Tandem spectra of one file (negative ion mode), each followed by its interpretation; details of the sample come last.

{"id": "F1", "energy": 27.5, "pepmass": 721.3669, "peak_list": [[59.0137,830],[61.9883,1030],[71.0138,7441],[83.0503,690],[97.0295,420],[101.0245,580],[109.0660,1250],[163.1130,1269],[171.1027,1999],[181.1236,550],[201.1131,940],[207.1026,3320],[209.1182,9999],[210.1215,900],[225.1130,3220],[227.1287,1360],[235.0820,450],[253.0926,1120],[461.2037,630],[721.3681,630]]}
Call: Low-mass fragments fit 171.1027 C9H15O3-, 163.1130 C11H15O-, 109.0660 C7H9O-, 101.0245 C4H5O3-, 83.0503 C5H7O-, 71.0138 C3H3O2-, 59.0137 C2H3O2-.

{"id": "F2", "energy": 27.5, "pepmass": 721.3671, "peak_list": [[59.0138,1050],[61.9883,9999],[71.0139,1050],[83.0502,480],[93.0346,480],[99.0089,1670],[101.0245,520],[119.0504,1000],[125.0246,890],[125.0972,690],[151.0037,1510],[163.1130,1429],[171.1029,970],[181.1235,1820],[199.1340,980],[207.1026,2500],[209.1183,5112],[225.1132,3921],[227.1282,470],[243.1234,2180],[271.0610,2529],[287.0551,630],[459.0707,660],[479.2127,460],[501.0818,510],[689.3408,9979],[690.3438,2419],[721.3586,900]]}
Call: Ion formula probably C34H57O16-.
Peak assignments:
  59.0138: C2H3O2-
  71.0139: C3H3O2-
  83.0502: C5H7O-
  93.0346: C6H5O-
  99.0089: C4H3O3-
  101.0245: C4H5O3-
  119.0504: C8H7O-
  125.0246: C6H5O3-
  125.0972: C8H13O-
  163.1130: C11H15O-
  171.1029: C9H15O3-
  181.1235: C11H17O2-
  199.1340: C11H19O3-
  207.1026: C12H15O3-
  209.1183: C12H17O3-
  225.1132: C12H17O4-
  227.1282: C12H19O4-
  243.1234: C12H19O5-
  271.0610: C15H11O5-
  479.2127: C21H35O12-
  689.3408: C33H53O15- (loss of CH4O)
  721.3586: C34H57O16- precursor

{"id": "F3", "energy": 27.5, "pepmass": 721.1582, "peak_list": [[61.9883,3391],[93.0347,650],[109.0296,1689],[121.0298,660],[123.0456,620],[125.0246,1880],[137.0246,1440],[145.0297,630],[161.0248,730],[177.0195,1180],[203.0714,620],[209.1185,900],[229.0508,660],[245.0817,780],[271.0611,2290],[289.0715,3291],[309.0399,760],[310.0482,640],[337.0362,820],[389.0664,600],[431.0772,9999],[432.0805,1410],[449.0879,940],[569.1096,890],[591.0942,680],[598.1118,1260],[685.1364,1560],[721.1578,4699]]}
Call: Low-mass fragments fit 125.0246 C6H5O3-, 123.0456 C7H7O2-, 109.0296 C6H5O2-, 93.0347 C6H5O-. Ranked ion formulas (unconfirmed): C27H33N2O21-, score 0.15.

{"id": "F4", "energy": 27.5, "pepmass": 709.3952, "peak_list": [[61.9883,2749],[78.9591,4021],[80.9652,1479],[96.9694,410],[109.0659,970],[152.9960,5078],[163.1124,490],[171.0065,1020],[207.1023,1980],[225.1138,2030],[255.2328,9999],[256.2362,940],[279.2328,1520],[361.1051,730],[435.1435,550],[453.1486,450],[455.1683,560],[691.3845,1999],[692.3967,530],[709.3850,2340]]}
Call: Ion formula probably C41H57O10-.
Peak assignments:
  109.0659: C7H9O-
  163.1124: C11H15O-
  207.1023: C12H15O3-
  225.1138: C12H17O4-
  255.2328: C16H31O2-
  279.2328: C18H31O2-
  691.3845: C41H55O9- (loss of H2O)

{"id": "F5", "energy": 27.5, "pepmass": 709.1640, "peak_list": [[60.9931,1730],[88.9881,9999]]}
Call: Ranked ion formulas (unconfirmed): C31H33O19-, score 0.41.

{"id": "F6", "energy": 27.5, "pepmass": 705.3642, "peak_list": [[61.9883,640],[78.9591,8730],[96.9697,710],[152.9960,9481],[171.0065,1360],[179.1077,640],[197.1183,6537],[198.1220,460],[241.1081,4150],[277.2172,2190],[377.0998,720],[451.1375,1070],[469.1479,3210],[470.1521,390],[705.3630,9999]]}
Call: Ion formula probably C34H58O13P-.
Peak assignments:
  78.9591: O3P-
  96.9697: H2O4P-
  152.9960: C3H6O5P-
  171.0065: C3H8O6P-
  179.1077: C11H15O2-
  197.1183: C11H17O3-
  241.1081: C12H17O5-
  277.2172: C18H29O2-
  377.0998: C15H22O9P-
  451.1375: C18H28O11P-
  469.1479: C18H30O12P-
  705.3630: C34H58O13P- precursor

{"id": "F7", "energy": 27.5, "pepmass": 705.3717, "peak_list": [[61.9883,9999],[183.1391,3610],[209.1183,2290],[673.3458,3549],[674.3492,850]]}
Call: Ion formula probably C34H57O15-. Some main peaks are unassigned, so the spectrum may be mixed.

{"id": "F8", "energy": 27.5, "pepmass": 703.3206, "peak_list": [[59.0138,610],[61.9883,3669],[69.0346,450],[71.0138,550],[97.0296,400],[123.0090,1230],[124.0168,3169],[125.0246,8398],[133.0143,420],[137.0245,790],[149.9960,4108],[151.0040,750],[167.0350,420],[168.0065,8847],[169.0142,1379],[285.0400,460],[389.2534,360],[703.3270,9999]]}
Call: Low-mass fragments fit 125.0246 C6H5O3-, 71.0138 C3H3O2-, 69.0346 C4H5O-, 59.0138 C2H3O2-.

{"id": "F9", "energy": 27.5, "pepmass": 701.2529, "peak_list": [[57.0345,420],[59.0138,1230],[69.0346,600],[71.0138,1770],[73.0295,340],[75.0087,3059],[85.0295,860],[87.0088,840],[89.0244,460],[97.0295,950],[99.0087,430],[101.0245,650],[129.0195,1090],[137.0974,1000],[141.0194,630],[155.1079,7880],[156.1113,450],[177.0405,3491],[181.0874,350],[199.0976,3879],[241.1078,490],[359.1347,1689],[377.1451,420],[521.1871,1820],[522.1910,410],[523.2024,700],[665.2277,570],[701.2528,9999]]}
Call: Low-mass fragments fit 155.1079 C9H15O2-, 141.0194 C6H5O4-, 137.0974 C9H13O-, 129.0195 C5H5O4-, 101.0245 C4H5O3-, 99.0087 C4H3O3-, 97.0295 C5H5O2-, 89.0244 C3H5O3-, 87.0088 C3H3O3-, 85.0295 C4H5O2-, 75.0087 C2H3O3-, 71.0138 C3H3O2-, 69.0346 C4H5O-, 59.0138 C2H3O2-, 57.0345 C3H5O-.

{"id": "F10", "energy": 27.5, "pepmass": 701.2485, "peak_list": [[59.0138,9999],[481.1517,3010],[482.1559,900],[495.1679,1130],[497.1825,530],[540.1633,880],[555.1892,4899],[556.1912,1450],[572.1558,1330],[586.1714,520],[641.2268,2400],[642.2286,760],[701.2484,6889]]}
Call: Ranked ion formulas (unconfirmed): C33H38FN4O12-, score 0.88. Top candidate: [M-H]- of C33H39FN4O12. If C33H38FN4O12-: assigned ions: 641.2268 C31H34FN4O10-, 59.0138 C2H3O2-.

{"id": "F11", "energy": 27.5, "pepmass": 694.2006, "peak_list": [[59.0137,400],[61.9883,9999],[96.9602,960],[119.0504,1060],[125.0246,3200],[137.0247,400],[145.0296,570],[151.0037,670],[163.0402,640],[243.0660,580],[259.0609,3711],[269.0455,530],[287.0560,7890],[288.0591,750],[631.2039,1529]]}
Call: Low-mass fragments fit 125.0246 C6H5O3-. Ranked ion formulas (unconfirmed): C31H36NO17-, score 0.23.

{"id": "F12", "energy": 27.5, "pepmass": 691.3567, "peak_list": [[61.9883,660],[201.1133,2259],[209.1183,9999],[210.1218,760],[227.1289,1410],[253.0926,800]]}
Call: Ion formula probably C33H55O15-.
Peak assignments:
  201.1133: C10H17O4-
  209.1183: C12H17O3-
  227.1289: C12H19O4-
  253.0926: C9H17O8-

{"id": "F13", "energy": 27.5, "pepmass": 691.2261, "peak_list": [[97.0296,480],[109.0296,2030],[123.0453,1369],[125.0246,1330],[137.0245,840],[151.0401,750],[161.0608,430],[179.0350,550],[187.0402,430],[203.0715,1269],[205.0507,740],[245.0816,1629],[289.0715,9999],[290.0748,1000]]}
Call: Low-mass fragments fit 125.0246 C6H5O3-, 123.0453 C7H7O2-, 109.0296 C6H5O2-. Ranked ion formulas (unconfirmed): C33H39O16-, score 0.38.

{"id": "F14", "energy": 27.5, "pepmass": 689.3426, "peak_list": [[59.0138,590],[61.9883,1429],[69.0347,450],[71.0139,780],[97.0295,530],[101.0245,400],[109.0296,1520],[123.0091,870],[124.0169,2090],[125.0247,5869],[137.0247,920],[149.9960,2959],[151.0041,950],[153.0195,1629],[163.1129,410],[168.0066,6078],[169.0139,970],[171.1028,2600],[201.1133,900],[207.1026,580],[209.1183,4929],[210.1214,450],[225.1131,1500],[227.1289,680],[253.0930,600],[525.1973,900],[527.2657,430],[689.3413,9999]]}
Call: Low-mass fragments fit 171.1028 C9H15O3-, 163.1129 C11H15O-, 125.0247 C6H5O3-, 109.0296 C6H5O2-, 101.0245 C4H5O3-, 97.0295 C5H5O2-, 71.0139 C3H3O2-, 69.0347 C4H5O-, 59.0138 C2H3O2-. Ranked ion formulas (unconfirmed): C39H49N2O9-, score 0.22.

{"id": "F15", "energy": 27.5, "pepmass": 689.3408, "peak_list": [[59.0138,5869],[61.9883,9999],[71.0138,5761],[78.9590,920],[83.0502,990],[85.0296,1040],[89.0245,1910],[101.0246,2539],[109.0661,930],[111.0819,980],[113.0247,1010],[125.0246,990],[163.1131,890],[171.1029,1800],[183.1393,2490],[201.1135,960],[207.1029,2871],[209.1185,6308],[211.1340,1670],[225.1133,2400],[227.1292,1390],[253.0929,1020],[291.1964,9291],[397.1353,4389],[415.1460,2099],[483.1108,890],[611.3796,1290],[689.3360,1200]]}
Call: Ion formula C33H53O15-; adduct and structure open. Class: Fatty Acyls.
Peak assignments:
  59.0138: C2H3O2-
  71.0138: C3H3O2-
  83.0502: C5H7O-
  85.0296: C4H5O2-
  89.0245: C3H5O3-
  101.0246: C4H5O3-
  109.0661: C7H9O-
  111.0819: C7H11O-
  113.0247: C5H5O3-
  125.0246: C6H5O3-
  163.1131: C11H15O-
  171.1029: C9H15O3-
  183.1393: C11H19O2-
  201.1135: C10H17O4-
  207.1029: C12H15O3-
  209.1185: C12H17O3-
  211.1340: C12H19O3-
  225.1133: C12H17O4-
  227.1292: C12H19O4-
  253.0929: C9H17O8-
  291.1964: C18H27O3-
  397.1353: C15H25O12-
  415.1460: C15H27O13-
  689.3360: C33H53O15- precursor
